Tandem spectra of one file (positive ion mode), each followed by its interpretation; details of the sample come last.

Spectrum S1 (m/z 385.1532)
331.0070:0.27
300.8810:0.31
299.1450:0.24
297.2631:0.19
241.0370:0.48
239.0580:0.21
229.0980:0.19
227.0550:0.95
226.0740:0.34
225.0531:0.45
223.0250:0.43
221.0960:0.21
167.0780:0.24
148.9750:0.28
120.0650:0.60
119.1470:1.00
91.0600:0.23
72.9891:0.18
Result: Unassigned. Eluted at 852 s.

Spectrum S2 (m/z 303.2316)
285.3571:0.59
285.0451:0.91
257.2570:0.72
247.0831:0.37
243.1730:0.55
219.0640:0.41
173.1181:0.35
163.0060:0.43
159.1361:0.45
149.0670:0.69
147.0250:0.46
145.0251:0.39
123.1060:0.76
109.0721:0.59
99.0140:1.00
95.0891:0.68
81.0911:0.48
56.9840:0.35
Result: Tentative composition C20H31O2+. Some main peaks are unassigned, so the spectrum may be mixed. Eluted at 852 s.

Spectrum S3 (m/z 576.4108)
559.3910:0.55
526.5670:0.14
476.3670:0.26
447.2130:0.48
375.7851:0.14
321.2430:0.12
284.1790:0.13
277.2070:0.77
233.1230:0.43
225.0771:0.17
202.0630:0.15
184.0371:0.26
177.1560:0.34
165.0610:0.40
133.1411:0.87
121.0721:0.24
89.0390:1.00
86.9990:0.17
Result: Ion formula C30H58NO9+; adduct and structure open. A better scan would help confirm this. Eluted at 852 s.

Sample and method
Source: Homo sapiens
Instrument: Orbitrap Eclipse
This injection: method: MS/MS in quadrupole linear ion trap; material: plasma (NIST SRM 1950 reference material)
Study: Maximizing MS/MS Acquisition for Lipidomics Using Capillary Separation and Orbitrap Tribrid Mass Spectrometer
